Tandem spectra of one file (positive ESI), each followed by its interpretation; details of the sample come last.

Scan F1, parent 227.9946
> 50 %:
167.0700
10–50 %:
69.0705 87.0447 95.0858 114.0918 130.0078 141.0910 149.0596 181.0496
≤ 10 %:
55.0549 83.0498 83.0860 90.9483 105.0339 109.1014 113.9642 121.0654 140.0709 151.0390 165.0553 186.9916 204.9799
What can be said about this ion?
Not annotated. Elutes at 4.3 min.

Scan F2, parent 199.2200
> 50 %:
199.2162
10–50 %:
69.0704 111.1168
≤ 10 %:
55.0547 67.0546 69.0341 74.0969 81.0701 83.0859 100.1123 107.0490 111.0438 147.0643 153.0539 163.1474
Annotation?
Unknown. Elutes at 4.6 min.

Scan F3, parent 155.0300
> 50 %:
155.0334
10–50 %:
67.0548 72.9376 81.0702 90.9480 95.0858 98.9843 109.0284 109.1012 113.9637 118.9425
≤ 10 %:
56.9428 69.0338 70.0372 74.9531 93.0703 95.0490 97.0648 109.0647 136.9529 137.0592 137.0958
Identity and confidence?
Low-mass fragments fit 69.0338 C4H5O+. Elutes at 5.1 min.

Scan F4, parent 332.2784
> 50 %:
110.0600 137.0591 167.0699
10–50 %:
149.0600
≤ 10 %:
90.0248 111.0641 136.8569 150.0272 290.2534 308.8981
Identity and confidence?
Ranked ion formulas (unconfirmed): C18H38NO4+ (66% of fragment height). Assuming C18H38NO4+: assigned ions: 137.0591 C8H9O2+, 110.0600 C6H8NO+. Elutes at 4.4 min.

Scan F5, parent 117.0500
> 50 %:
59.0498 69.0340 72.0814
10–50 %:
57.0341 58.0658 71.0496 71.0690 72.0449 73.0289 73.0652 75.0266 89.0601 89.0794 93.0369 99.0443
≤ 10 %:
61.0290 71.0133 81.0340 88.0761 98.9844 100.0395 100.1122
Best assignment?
No annotation. Elutes at 4.8 min.

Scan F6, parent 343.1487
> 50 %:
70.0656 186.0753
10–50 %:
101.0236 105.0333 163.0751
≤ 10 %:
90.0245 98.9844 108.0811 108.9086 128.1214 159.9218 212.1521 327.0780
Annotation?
Ranked ion formulas (unconfirmed): C15H23N2O7+ (70% of fragment height). If right, neutral C15H22N2O7, [M+H]+. Assuming C15H23N2O7+: fragment formulas: 186.0753 C8H12NO4+, 163.0751 C10H11O2+, 108.0811 C7H10N+, 105.0333 C7H5O+, 101.0236 C4H5O3+, 70.0656 C4H8N+. Elutes at 5.5 min.

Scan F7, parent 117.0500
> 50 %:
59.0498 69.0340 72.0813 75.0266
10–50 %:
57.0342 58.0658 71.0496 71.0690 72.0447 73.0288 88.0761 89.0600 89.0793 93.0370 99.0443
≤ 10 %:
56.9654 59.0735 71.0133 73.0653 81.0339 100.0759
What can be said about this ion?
No annotation. Elutes at 6.1 min.

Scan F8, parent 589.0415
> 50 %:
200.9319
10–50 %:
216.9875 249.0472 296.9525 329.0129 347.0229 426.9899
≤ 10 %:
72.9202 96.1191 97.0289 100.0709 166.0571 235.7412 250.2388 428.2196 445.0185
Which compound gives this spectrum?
[M+Na]+ of C15H24N2O17P2; a weak lead is Uridine diphosphate glucose, O=c1nc(O)ccn1C1OC(COP(=O)(O)OP(=O)(O)OC2OC(CO)C(O)C(O)C2O)C(O)C1O or something close to it. Elutes at 4.8 min.

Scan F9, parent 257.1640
> 50 %:
104.1071 [C5H14NO+] 208.1110 [C15H14N+ loss of CH7NO]
10–50 %:
105.0340 [C7H5O+] 144.1018 156.0810 [C11H10N+] 163.0754 168.0797 185.1068 [C12H13N2+ loss of C4H8O] 198.1272 [C14H16N+ loss of C2H5NO] 226.1232 [C15H16NO+ loss of CH5N] 239.1540 [C16H19N2+ loss of H2O] 257.1655 [C16H21N2O+ (precursor)]
≤ 10 %:
56.9867 99.8679 133.1000 210.1278 [C15H16N+ loss of CH5NO]
Annotation?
[M+H]+ of C16H20N2O; best candidate, uncertain: Chanoclavine-I, CNC1Cc2c[nH]c3cccc(c23)C1C=C(C)CO. Class: Ergoline and derivatives. Elutes at 5.3 min.
Ranked candidates for C16H20N2O [M+H]+: Chanoclavine-I, CNC1Cc2c[nH]c3cccc(c23)C1C=C(C)CO (0.55) | Paliclavine, C=C(C)C(O)C1c2cccc3[nH]cc(c23)CC1NC (0.17) | Fumigaclavine B, CC1CN(C)C2Cc3c[nH]c4cccc(c34)C2C1O (0.09) | not listed (0.19)

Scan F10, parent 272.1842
> 50 %:
85.0288 [C4H5O2+] 272.1847 [C14H26NO4+ (precursor)]
10–50 %:
83.0859 [C6H11+] 213.1128 [C11H17O4+ loss of C3H9N] 240.1020 241.1053 253.1239
≤ 10 %:
69.0703 [C5H9+] 76.0513 79.0854 95.0862 [C7H11+] 102.1152 120.0444 [C7H6NO+] 153.1552 213.0905 230.9858 238.1009
Annotation?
Ion formula C14H26NO4+; adduct and structure open. This scan alone may not settle the call. Elutes at 6.0 min.

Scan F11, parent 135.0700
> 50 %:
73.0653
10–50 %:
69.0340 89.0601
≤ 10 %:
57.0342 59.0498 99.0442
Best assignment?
Low-mass fragments fit 73.0653 C4H9O+, 69.0340 C4H5O+, 59.0498 C3H7O+. Elutes at 5.9 min.

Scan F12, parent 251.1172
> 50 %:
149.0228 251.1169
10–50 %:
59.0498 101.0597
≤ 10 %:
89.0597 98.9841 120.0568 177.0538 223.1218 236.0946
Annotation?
Tentative composition C16H15N2O+. Another ion of the same compound would help confirm this. Elutes at 6.0 min.

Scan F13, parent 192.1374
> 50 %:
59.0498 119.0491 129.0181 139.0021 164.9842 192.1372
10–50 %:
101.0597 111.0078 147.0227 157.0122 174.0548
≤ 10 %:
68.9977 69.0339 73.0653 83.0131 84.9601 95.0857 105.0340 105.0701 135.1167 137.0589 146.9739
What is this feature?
Tentative composition C12H18NO+. Much of the strong signal is not assigned to this ion. Elutes at 4.7 min.

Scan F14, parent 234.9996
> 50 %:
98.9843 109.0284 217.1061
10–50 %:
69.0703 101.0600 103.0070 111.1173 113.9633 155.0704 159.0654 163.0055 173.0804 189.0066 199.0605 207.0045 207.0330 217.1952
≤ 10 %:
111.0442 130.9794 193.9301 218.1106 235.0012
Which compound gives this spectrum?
Neutral losses: CO to 207.0045. Low-mass fragments fit 111.0442 C6H7O2+, 109.0284 C6H5O2+. Elutes at 4.3 min.

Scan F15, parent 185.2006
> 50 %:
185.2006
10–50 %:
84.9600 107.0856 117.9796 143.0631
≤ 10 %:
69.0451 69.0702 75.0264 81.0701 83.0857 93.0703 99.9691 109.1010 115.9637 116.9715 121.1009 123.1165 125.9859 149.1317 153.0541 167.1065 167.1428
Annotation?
Low-mass fragments fit 83.0857 C6H11+, 69.0702 C5H9+. Elutes at 4.6 min.

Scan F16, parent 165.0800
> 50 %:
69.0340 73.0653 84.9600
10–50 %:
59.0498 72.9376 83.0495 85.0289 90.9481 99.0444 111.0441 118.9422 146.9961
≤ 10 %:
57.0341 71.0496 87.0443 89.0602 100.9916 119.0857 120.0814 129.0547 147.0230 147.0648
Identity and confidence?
Low-mass fragments fit 120.0814 C8H10N+, 119.0857 C9H11+, 111.0441 C6H7O2+, 99.0444 C5H7O2+, 73.0653 C4H9O+, 71.0496 C4H7O+, 57.0341 C3H5O+. Elutes at 6.1 min.

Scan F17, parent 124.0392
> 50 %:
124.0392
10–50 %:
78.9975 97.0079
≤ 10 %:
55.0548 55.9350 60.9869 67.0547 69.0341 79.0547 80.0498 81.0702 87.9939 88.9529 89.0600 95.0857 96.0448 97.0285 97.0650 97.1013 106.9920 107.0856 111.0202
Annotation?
Tentative composition C6H6NO2+. The call may need more than this one scan. Elutes at 4.8 min.

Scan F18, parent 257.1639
> 50 %:
104.1070 [C5H14NO+] 208.1114 [C15H14N+ loss of CH7NO] 239.1535 [C16H19N2+ loss of H2O]
10–50 %:
105.0337 [C7H5O+] 156.0806 [C11H10N+] 163.0749 168.0805 [C12H10N+ loss of C4H11NO] 198.1275 [C14H16N+ loss of C2H5NO] 226.1219 [C15H16NO+ loss of CH5N] 257.1649 [C16H21N2O+ (precursor)]
≤ 10 %:
84.9597 86.0966 [C5H12N+] 109.1013 [C8H13+] 113.9326 144.1012 182.0963 [C13H12N+ loss of C3H9NO] 183.0909 [C12H11N2+ loss of C4H10O] 196.1117 [C14H14N+ loss of C2H7NO] 210.1269 [C15H16N+ loss of CH5NO] 214.1272 240.1569 241.0459
Best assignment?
[M+H]+ of C16H20N2O; best candidate, uncertain: Chanoclavine-I, CNC1Cc2c[nH]c3cccc(c23)C1C=C(C)CO. Class: Ergoline and derivatives. Elutes at 4.5 min.
Ranked candidates for C16H20N2O [M+H]+: Chanoclavine-I, CNC1Cc2c[nH]c3cccc(c23)C1C=C(C)CO (0.55) | Paliclavine, C=C(C)C(O)C1c2cccc3[nH]cc(c23)CC1NC (0.17) | Fumigaclavine B, CC1CN(C)C2Cc3c[nH]c4cccc(c34)C2C1O (0.09) | not listed (0.19)

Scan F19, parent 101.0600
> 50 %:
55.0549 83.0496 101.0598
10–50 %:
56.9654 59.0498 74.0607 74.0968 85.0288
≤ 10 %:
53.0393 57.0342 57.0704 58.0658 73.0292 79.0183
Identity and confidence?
Neutral losses: H2O to 83.0496, C2H2O to 59.0498, CH2O2 to 55.0549. Low-mass fragments fit 85.0288 C4H5O2+, 83.0496 C5H7O+, 59.0498 C3H7O+. Elutes at 6.1 min.

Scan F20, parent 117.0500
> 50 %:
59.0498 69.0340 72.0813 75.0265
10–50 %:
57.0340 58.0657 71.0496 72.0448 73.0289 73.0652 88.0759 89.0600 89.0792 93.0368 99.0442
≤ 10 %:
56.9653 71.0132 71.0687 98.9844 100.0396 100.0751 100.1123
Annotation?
Low-mass fragments fit 58.0657 C3H8N+. Elutes at 5.8 min.

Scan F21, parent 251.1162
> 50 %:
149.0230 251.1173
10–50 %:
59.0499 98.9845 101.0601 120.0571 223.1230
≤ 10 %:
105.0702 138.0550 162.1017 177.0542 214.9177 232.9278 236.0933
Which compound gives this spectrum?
Neutral losses: CO to 223.1230. Low-mass fragments fit 105.0702 C8H9+, 101.0601 C5H9O2+. Elutes at 5.6 min.

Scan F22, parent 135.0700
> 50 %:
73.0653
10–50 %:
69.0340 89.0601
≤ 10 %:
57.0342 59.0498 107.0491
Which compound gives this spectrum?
Low-mass fragments fit 73.0653 C4H9O+, 69.0340 C4H5O+, 59.0498 C3H7O+. Elutes at 5.2 min.

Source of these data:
The study covers: Bacteria, Fungi
Mass spectrometer: Q Exactive Plus
Preparation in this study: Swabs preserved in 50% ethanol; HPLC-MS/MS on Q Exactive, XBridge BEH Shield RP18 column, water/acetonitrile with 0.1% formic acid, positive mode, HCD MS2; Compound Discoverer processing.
Material: building material coupon swab
Setting: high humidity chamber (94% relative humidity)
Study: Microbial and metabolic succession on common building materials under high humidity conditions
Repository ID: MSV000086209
